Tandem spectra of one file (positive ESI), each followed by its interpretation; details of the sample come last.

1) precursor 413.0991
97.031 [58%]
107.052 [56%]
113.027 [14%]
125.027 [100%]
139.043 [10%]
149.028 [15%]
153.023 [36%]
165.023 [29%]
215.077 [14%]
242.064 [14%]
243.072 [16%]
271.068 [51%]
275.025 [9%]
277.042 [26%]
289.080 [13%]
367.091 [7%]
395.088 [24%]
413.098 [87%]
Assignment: Losses from the precursor: H2O to 395.088. Tentative formulas, best first: C18H22FN2O4S2+ 0.81. Top candidate: [M+H]+ of C18H21FN2O4S2. Assuming C18H22FN2O4S2+: assigned ions: 395.088 C18H20FN2O3S2+, 289.080 C15H14FN2OS+, 277.042 C16H9N2OS+, 271.068 C15H12FN2S+, 139.043 C4H11O3S+, 125.027 C3H9O3S+, 107.052 C4H11OS+. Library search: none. Retention 4.6 min.

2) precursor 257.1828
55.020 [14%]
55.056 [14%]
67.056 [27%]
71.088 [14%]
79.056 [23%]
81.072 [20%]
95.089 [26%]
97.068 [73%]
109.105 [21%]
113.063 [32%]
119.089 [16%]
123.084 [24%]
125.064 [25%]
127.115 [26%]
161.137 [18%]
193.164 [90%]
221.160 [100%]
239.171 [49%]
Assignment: Losses from the precursor: H2O to 239.171, 2 H2O to 221.160. Formula: undetermined. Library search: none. Retention 5.2 min.

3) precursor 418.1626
95.052 [7%]
121.068 [4%]
123.048 [13%]
133.032 [6%]
136.056 [5%]
137.064 [13%]
147.048 [6%]
148.056 [17%]
149.028 [5%]
149.064 [11%]
151.044 [6%]
161.028 [10%]
179.039 [10%]
207.035 [34%]
209.051 [10%]
219.035 [8%]
343.093 [14%] C20H16NaO4+ loss of C3H9NO
373.102 [100%] C21H18NaO5+ loss of C2H7N
Assignment: Tentative composition C23H25NNaO5+. Another ion of the same compound would help confirm this. Retention 4.6 min.

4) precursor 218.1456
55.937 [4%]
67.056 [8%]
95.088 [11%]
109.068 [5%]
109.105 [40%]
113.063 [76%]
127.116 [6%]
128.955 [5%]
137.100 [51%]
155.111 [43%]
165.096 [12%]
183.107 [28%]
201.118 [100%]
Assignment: Losses from the precursor: NH3 to 201.118, H2O + NH3 to 183.107. Formula: undetermined. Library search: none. Retention 4.6 min.

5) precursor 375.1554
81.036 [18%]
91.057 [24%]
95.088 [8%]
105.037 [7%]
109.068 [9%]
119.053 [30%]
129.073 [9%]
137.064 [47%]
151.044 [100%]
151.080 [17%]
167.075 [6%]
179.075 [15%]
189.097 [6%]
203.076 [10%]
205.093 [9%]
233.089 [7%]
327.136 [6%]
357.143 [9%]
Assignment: Tentative formulas, best first: C20H24FN2O2S+ 0.49. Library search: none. Retention 4.7 min.

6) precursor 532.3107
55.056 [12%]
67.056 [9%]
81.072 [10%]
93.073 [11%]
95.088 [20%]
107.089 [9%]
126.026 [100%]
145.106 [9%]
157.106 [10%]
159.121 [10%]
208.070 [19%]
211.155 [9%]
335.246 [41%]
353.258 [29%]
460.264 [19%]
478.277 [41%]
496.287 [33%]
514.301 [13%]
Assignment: Losses from the precursor: H2O to 514.301, 2 H2O to 496.287, 3 H2O to 478.277. Formula: undetermined. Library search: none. Retention 4.7 min.

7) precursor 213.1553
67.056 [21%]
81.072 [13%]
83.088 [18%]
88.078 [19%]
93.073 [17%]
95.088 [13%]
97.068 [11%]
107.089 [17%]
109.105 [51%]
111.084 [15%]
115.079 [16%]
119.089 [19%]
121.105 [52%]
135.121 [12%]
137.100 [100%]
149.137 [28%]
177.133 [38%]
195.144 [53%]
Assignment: Losses from the precursor: H2O to 195.144, 2 H2O to 177.133. Formula: undetermined. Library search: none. Retention 5.5 min.

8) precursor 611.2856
126.026 [98%]
157.106 [14%] C4H14N4NaO+
169.106 [11%] C5H14N4NaO+
183.122 [16%] C6H16N4NaO+
185.138 [17%]
208.070 [23%] C7H11N3NaO3+
209.138 [15%]
227.149 [14%]
235.155 [24%]
253.165 [12%]
317.235 [16%]
335.246 [57%]
353.257 [11%]
460.263 [49%] C31H35NNaO+
478.277 [100%]
496.285 [26%] C31H36N4O2+•
514.299 [64%]
531.322 [15%]
Assignment: Tentative composition C33H40N4NaO6+. Likely class: Tetrapyrroles and derivatives. Another ion of the same compound would help confirm this. Retention 5.0 min.

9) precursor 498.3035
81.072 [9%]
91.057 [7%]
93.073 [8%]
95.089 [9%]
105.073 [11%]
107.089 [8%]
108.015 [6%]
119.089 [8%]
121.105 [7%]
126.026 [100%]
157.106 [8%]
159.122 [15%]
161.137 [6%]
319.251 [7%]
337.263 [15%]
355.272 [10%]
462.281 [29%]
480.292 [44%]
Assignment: Losses from the precursor: H2O to 480.292, 2 H2O to 462.281. Formula: undetermined. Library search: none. Retention 5.0 min.

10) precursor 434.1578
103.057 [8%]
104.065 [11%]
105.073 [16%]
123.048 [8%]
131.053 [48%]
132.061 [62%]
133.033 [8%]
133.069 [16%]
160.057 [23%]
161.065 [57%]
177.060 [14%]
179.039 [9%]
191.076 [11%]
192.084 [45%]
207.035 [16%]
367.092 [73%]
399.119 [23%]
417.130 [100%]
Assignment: Losses from the precursor: NH3 to 417.130, H2O + NH3 to 399.119. Formula: undetermined. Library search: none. Retention 5.1 min.

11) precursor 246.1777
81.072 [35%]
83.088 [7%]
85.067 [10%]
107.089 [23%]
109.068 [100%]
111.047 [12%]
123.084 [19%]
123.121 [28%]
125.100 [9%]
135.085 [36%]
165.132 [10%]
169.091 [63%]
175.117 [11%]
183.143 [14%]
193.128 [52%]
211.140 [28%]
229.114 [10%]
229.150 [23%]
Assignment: Losses from the precursor: NH3 to 229.150, H2O + NH3 to 211.140. Formula: undetermined. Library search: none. Retention 4.8 min.

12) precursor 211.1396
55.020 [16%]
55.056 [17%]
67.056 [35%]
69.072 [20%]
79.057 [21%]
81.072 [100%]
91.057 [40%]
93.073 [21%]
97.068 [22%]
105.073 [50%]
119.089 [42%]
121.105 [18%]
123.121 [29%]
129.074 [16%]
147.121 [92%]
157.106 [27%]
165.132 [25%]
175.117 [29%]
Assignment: Losses from the precursor: 2 H2O to 175.117. Formula: undetermined. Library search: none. Retention 4.6 min.

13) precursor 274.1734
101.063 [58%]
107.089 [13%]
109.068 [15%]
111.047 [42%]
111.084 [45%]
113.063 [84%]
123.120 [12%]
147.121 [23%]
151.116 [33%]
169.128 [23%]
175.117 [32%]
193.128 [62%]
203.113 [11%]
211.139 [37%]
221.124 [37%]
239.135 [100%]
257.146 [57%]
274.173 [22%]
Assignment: Losses from the precursor: NH3 to 257.146, H2O + NH3 to 239.135. Formula: undetermined. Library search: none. Retention 4.6 min.

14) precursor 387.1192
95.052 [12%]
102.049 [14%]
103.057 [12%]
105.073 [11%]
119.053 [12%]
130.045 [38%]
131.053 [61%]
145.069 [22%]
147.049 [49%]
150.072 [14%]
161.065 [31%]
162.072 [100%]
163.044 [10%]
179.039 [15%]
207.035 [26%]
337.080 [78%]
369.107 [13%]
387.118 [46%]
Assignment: Losses from the precursor: H2O to 369.107. Tentative formulas, best first: C20H20FN2O3S+ 0.51. Top candidate: [M+H]+ of C20H19FN2O3S. Assuming C20H20FN2O3S+: peaks explained: 369.107 C20H18FN2O2S+, 337.080 C19H14FN2OS+, 162.072 C10H9FN+, 150.072 C9H9FN+, 145.069 C7H13OS+, 131.053 C6H11OS+, 119.053 C5H11OS+, 105.073 C5H13S+, 103.057 C5H11S+. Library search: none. Retention 5.1 min.

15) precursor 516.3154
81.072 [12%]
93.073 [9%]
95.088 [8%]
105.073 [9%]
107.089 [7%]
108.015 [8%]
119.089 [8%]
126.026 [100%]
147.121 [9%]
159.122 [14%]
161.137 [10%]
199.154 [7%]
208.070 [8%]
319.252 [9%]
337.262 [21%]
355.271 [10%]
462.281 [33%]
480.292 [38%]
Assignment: Losses from the precursor: 2 H2O to 480.292, 3 H2O to 462.281. Formula: undetermined. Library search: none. Retention 5.1 min.

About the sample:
Organism or sample type: Mus musculus
Mass spectrometer: Q Exactive
Study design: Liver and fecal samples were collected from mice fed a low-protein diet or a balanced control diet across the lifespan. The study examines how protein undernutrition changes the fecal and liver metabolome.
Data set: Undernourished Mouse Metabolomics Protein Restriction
